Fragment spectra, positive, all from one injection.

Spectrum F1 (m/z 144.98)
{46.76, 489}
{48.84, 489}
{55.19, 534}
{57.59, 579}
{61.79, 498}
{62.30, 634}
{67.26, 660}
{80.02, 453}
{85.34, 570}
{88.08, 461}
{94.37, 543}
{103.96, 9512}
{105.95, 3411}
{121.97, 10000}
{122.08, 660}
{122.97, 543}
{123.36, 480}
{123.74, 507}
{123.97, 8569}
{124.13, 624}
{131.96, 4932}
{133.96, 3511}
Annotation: Ion formula probably C5H2N2NaS+. The call may need more than this one scan. Retention 18.4 min.

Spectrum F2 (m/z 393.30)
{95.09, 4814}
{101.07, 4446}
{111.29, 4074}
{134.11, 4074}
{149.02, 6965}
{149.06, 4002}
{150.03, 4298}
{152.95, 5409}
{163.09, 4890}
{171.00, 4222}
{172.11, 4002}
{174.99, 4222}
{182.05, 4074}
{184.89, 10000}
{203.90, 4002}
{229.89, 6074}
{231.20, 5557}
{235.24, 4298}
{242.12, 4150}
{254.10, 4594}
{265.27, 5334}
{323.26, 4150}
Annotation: Ion formula probably C22H42NaO4+. A better scan would help confirm this. Retention 19.1 min.

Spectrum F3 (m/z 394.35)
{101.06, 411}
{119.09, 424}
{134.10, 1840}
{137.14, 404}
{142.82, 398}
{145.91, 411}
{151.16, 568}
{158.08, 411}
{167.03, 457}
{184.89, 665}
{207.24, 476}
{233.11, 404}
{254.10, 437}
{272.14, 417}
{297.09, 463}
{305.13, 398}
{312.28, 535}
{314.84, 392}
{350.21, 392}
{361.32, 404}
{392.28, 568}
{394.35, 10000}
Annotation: The ion is C28H44N+. A better scan would help confirm this. Retention 18.9 min.

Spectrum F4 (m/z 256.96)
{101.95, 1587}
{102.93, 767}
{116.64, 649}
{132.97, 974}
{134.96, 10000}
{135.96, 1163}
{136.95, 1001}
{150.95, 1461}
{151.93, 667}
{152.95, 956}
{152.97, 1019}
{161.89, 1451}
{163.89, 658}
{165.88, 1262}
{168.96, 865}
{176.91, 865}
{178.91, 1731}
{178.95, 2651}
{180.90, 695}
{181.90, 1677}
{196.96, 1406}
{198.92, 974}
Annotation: Reads as inorganic or metal-containing ion. A better scan would help confirm this. Retention 16.5 min.

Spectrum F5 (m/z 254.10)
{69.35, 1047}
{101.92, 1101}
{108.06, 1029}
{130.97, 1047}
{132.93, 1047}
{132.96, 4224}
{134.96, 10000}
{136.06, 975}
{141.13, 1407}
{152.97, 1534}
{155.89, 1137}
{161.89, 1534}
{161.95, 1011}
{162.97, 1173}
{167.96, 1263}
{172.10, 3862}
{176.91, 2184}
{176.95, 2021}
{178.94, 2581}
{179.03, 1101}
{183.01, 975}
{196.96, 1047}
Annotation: Ion formula probably C12H16NO5+. The call may need more than this one scan. Retention 17.4 min.

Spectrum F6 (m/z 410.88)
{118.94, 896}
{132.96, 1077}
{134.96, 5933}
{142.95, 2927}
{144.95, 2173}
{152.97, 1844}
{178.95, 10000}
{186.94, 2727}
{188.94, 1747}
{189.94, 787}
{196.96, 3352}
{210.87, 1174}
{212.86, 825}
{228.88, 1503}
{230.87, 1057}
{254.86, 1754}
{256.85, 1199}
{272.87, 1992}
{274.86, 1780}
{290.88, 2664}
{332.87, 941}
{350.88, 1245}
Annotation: Reads as inorganic or metal-containing ion. A better scan would help confirm this. Retention 19.9 min.

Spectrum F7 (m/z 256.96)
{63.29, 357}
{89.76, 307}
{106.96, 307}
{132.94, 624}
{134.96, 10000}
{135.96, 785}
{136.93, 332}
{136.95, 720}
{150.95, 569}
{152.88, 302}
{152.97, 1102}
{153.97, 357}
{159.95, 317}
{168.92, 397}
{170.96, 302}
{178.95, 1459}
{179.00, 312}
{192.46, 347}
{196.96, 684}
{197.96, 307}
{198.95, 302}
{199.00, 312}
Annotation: Reads as inorganic or metal-containing ion. A better scan would help confirm this. Retention 17.0 min.

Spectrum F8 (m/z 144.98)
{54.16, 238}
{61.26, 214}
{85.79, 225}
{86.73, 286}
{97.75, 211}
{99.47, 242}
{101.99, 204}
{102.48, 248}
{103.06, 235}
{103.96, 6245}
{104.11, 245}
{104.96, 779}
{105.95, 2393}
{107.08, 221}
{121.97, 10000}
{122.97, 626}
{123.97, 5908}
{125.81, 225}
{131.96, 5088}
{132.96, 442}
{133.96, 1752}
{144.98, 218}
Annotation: Ion formula probably C5H2N2NaS+. The call may need more than this one scan. Retention 19.0 min.

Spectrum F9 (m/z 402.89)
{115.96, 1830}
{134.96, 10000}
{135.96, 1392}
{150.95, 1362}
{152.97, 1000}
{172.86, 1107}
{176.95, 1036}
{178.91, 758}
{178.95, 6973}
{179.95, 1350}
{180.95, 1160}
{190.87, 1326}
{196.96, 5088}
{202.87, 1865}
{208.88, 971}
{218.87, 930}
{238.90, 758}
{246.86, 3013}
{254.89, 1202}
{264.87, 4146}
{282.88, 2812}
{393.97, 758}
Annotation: Reads as inorganic or metal-containing ion. A better scan would help confirm this. Retention 19.8 min.

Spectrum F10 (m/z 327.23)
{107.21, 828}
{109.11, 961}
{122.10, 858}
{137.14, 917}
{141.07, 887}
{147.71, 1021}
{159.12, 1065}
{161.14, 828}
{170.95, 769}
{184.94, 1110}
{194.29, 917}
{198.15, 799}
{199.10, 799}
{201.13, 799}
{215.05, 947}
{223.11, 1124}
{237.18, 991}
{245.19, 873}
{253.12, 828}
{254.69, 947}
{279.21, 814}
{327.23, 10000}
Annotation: The ion is C20H32NaO2+. This ion alone may not settle the call. Retention 18.7 min.

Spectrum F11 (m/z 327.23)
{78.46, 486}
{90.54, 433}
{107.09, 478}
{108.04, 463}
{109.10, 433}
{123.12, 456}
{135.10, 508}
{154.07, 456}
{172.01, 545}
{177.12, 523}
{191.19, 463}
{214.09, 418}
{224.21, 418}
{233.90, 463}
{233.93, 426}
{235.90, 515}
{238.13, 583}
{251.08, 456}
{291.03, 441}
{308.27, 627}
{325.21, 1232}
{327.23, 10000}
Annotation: The ion is C20H32NaO2+. This ion alone may not settle the call. Retention 18.7 min.

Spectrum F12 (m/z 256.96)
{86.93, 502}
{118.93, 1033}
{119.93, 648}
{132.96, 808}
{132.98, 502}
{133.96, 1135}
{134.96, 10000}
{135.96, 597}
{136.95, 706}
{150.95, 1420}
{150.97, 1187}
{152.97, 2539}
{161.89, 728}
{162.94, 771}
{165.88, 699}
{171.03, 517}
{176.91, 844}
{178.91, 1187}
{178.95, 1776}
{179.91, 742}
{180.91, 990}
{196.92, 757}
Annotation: Reads as inorganic or metal-containing ion. A better scan would help confirm this. Retention 19.9 min.

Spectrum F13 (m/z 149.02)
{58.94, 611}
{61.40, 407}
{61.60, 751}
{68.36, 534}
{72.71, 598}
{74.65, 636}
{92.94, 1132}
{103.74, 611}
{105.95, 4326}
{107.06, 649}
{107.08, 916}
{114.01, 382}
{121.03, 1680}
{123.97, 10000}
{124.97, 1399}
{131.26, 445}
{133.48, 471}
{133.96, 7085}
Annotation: Reads as inorganic or metal-containing ion. A better scan would help confirm this. Retention 18.6 min.

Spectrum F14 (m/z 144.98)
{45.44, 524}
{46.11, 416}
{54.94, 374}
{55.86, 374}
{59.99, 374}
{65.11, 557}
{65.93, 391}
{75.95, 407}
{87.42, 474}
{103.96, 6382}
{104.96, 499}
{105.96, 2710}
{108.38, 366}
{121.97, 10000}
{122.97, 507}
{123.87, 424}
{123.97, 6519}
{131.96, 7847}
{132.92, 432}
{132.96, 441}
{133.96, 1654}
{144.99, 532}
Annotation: Ion formula probably C5H2N2NaS+. The call may need more than this one scan. Retention 18.4 min.

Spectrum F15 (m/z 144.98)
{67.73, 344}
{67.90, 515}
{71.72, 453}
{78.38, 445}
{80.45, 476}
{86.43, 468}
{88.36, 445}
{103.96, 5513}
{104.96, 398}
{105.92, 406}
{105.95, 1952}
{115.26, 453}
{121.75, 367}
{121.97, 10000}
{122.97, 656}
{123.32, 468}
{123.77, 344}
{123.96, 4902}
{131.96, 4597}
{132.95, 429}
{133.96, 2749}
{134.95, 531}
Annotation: Ion formula probably C5H2N2NaS+. The call may need more than this one scan. Retention 19.5 min.

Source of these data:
Mass spectrometer: maXis
Run type: blank
Dataset: Cave Bacteria Metabolic Profiling
Repository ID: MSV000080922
